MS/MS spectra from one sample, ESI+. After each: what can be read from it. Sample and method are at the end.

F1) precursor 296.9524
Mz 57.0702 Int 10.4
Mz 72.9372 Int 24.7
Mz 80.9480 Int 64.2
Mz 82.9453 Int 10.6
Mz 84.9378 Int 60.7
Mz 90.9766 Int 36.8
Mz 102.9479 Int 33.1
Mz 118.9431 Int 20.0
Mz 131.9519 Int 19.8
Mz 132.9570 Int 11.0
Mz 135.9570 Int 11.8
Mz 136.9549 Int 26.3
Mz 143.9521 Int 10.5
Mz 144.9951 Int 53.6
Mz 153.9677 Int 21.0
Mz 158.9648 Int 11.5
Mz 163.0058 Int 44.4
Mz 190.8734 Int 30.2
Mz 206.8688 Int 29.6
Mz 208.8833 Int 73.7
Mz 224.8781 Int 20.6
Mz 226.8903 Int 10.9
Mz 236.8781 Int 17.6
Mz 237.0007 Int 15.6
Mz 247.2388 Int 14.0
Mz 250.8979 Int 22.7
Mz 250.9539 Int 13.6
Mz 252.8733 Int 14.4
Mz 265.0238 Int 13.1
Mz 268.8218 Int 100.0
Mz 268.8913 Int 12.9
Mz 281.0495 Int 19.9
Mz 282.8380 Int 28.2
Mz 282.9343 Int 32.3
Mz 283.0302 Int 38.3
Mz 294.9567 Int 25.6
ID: Reads as inorganic or metal-containing ion. Retention time: 1153 s. CE 32.

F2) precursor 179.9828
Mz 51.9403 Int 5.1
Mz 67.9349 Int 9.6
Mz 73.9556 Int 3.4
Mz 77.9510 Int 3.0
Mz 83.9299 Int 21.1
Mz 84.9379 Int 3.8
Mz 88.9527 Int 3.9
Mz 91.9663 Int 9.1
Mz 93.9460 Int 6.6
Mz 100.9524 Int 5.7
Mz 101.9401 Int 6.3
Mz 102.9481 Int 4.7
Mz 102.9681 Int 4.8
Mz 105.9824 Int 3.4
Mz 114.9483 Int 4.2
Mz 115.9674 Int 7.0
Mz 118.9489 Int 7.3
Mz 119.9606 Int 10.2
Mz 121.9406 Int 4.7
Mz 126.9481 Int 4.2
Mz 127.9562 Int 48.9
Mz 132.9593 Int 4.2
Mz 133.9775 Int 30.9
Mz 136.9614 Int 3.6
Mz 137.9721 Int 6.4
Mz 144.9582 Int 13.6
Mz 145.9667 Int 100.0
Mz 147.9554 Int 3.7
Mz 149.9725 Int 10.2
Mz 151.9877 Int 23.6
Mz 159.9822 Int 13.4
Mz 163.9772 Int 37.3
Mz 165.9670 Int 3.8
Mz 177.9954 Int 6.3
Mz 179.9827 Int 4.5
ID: Reads as inorganic or metal-containing ion. The spectrum may be mixed. Retention time: 1152 s. CE 32.

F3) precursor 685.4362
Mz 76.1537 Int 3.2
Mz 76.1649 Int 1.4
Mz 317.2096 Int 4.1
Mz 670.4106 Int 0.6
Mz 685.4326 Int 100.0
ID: The ion is C42H63NaO4P+. Another ion of the same compound would help confirm this. Retention time: 1154 s. CE 32.

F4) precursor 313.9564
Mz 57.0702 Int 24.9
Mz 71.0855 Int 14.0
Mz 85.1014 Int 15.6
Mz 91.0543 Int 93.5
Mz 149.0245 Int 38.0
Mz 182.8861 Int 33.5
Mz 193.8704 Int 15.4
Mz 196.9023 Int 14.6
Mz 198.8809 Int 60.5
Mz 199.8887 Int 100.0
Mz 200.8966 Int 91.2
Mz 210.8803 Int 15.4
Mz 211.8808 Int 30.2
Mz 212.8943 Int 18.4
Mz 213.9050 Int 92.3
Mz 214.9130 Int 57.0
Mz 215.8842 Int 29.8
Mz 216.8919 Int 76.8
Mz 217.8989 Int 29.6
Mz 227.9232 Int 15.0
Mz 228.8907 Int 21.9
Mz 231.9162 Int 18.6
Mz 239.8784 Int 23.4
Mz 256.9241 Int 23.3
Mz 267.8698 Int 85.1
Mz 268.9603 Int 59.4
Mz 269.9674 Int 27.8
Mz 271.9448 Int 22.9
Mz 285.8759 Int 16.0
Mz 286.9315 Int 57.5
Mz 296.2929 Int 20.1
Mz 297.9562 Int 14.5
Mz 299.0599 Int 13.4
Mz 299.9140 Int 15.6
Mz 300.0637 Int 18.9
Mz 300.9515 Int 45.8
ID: Reads as inorganic or metal-containing ion. Retention time: 1154 s. CE 32.

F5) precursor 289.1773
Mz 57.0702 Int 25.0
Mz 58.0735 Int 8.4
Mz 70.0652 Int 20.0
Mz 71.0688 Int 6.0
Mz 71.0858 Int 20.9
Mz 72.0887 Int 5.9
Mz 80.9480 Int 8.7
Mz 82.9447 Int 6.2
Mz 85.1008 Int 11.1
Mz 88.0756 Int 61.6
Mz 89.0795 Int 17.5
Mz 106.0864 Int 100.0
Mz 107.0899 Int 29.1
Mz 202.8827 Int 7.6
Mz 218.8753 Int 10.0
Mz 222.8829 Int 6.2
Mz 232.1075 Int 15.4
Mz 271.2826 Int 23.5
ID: Fragments with one fitting formula: 106.0864 C4H12NO2+, 88.0756 C4H10NO+, 85.1008 C6H13+, 71.0858 C5H11+, 70.0652 C4H8N+, 57.0702 C4H9+. No formula scored well. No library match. The spectrum may be mixed. Retention time: 1156 s. CE 32.

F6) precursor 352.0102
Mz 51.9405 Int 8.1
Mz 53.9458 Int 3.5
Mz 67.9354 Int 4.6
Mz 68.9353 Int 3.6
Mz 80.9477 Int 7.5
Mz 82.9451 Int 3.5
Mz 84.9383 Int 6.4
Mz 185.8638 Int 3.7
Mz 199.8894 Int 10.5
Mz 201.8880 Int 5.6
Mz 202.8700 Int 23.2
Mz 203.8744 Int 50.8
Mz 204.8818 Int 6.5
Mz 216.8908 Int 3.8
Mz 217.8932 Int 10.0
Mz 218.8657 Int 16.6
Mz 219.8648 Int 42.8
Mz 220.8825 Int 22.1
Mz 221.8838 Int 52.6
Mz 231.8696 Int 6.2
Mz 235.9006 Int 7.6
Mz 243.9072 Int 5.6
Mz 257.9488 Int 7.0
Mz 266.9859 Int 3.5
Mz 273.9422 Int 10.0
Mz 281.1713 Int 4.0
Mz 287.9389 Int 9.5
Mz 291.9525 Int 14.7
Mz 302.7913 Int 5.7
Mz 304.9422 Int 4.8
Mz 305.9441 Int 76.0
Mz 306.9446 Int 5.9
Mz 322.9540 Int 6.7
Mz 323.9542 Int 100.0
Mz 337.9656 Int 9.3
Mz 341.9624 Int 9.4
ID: Reads as inorganic or metal-containing ion. The spectrum may be mixed. Retention time: 1156 s. CE 32.

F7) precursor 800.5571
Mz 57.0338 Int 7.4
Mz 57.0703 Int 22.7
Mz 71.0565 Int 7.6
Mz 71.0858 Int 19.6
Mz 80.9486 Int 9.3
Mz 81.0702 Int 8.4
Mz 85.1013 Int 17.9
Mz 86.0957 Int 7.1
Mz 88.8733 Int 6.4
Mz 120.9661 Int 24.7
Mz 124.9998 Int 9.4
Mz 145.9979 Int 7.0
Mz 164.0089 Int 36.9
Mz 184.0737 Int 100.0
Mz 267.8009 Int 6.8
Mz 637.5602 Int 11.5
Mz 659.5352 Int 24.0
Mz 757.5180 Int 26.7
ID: Best ion formula, uncertain: C45H80NNaO7P+. Another ion of the same compound would help confirm this. Retention time: 1152 s. CE 32.
Fragment ions: 164.0089 C2H8NNaO4P+; 145.9979 C2H6NNaO3P+; 86.0957 C5H12N+; 85.1013 C6H13+; 81.0702 C6H9+; 71.0858 C5H11+; 57.0703 C4H9+; 57.0338 C3H5O+

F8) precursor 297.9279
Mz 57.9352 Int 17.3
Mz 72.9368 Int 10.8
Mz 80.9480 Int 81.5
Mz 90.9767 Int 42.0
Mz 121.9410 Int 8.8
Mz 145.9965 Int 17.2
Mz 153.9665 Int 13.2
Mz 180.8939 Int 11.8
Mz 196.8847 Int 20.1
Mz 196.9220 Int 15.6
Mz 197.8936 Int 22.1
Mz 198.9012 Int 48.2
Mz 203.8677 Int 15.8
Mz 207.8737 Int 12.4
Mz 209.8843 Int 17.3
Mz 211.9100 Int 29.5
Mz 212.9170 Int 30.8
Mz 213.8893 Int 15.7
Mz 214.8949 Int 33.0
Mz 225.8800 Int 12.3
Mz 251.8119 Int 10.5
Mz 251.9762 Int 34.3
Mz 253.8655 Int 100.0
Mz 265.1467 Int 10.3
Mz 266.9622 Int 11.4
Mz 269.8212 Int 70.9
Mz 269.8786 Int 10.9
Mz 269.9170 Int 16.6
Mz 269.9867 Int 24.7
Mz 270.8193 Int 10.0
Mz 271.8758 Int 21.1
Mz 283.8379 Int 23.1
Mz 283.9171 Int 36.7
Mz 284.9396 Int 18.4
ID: Reads as inorganic or metal-containing ion. The spectrum may be mixed. Retention time: 1157 s. CE 32.

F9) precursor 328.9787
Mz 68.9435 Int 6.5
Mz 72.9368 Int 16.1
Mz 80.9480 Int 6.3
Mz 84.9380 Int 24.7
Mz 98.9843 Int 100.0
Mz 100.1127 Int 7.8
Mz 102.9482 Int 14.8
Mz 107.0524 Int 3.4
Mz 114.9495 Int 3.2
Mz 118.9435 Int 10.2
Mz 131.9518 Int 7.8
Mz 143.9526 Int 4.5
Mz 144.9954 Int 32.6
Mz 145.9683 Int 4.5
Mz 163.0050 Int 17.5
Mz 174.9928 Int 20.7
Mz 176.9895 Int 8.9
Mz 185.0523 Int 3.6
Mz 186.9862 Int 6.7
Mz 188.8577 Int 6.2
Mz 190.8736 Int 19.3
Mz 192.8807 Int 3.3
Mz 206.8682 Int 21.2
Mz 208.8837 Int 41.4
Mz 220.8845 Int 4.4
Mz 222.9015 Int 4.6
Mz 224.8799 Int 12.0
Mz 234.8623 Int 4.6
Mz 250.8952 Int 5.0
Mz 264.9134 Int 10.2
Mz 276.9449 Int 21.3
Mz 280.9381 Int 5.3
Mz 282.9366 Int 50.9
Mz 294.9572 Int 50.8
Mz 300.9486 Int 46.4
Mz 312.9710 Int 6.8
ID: Reads as inorganic or metal-containing ion. Retention time: 1153 s. CE 32.

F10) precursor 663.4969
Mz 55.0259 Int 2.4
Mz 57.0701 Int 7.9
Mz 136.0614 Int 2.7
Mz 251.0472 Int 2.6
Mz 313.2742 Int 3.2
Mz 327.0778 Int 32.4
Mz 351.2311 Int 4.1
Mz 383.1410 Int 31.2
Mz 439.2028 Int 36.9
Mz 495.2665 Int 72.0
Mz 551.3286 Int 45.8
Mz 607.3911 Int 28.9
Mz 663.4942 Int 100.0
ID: Best ion formula, uncertain: C41H68NaO5+. A better scan would help confirm this. Some main peaks are unassigned, so the spectrum may be mixed. Retention time: 1154 s. CE 32.

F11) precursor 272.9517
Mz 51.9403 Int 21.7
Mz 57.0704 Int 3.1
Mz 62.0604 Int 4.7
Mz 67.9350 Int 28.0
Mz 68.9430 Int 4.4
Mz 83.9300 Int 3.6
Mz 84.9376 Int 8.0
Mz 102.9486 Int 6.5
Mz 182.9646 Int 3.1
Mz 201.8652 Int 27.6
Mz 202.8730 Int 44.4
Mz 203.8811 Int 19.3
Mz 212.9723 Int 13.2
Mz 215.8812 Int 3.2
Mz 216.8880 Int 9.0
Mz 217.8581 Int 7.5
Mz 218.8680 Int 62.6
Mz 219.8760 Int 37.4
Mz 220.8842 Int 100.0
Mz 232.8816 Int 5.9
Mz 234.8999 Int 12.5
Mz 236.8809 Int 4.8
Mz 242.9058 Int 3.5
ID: Reads as inorganic or metal-containing ion. The spectrum may be mixed. Retention time: 1155 s. CE 32.

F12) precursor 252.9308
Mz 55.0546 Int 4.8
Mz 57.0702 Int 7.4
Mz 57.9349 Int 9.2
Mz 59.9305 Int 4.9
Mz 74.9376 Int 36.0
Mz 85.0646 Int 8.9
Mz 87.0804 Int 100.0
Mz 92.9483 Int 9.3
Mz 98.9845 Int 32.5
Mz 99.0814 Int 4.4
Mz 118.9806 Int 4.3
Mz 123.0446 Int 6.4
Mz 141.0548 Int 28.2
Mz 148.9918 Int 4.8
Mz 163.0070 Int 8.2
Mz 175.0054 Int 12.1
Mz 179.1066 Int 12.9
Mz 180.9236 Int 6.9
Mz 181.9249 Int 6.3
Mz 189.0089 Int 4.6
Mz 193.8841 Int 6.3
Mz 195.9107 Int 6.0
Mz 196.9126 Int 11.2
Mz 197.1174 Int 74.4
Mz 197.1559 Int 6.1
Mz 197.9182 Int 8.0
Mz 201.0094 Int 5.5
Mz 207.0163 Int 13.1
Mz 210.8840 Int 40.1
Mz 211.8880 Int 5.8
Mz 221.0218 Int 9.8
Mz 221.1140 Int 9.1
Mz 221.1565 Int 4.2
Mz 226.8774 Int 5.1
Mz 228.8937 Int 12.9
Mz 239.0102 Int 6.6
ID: Precursor loses C3H6 to 210.8840. No formula scored well. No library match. The spectrum may be mixed. Retention time: 1155 s. CE 32.

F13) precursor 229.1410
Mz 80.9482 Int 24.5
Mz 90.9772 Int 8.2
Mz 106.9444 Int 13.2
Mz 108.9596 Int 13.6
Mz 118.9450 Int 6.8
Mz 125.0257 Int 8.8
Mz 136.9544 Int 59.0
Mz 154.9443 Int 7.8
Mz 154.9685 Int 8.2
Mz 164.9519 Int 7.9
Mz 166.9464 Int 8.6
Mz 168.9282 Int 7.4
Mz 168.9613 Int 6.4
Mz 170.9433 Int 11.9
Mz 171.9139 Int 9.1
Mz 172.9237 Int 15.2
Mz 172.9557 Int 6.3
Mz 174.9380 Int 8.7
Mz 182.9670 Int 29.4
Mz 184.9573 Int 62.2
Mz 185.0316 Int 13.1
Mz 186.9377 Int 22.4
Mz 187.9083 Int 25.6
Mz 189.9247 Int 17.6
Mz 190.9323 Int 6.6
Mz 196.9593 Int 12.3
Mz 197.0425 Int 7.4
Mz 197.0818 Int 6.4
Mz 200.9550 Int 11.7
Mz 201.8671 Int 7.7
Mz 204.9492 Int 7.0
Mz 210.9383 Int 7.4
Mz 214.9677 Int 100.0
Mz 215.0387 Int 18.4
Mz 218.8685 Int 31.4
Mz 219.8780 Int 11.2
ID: Reads as inorganic or metal-containing ion. The spectrum may be mixed. Retention time: 1154 s. CE 32.

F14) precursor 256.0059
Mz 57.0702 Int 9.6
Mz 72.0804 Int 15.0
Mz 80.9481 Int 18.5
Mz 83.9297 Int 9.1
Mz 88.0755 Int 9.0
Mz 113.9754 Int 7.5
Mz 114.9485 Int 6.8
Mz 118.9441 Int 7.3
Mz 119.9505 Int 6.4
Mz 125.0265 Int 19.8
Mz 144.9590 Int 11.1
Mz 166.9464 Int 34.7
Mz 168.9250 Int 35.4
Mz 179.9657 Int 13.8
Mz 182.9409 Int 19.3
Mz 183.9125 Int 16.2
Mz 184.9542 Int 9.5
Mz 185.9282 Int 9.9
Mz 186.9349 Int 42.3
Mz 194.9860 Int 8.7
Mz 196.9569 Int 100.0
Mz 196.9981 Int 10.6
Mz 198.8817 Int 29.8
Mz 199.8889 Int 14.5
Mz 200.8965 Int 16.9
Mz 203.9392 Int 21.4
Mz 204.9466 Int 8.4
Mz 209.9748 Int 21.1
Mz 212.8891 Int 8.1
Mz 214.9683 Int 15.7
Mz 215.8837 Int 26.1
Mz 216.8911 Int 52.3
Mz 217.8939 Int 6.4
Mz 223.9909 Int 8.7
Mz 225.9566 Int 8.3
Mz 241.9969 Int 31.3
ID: Reads as inorganic or metal-containing ion. Retention time: 1155 s. CE 32.

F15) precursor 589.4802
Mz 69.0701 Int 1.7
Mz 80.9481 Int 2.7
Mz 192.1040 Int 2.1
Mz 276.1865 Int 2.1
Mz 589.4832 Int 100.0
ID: The ion is C35H66NaO5+. Another ion of the same compound would help confirm this. Retention time: 1154 s. CE 32.

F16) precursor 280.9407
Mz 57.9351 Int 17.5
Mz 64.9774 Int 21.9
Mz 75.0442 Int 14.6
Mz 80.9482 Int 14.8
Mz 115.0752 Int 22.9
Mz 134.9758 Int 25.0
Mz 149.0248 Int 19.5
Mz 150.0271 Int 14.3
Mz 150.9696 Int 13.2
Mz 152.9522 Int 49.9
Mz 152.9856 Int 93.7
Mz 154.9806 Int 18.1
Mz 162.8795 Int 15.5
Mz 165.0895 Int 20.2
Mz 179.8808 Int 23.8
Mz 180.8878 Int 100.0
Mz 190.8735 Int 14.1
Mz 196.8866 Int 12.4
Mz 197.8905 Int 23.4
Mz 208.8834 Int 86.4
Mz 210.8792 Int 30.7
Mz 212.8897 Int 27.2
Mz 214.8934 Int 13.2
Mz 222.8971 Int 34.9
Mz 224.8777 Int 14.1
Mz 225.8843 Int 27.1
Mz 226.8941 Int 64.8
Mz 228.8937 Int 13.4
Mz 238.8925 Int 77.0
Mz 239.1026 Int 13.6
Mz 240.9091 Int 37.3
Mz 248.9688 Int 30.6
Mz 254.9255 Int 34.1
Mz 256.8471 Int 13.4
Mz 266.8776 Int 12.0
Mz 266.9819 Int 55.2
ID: Reads as inorganic or metal-containing ion. The spectrum may be mixed. Retention time: 1156 s. CE 32.

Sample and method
MS platform: Thermo Q Exactive HF-X Orbitrap
Run type: pooled QC
Sample: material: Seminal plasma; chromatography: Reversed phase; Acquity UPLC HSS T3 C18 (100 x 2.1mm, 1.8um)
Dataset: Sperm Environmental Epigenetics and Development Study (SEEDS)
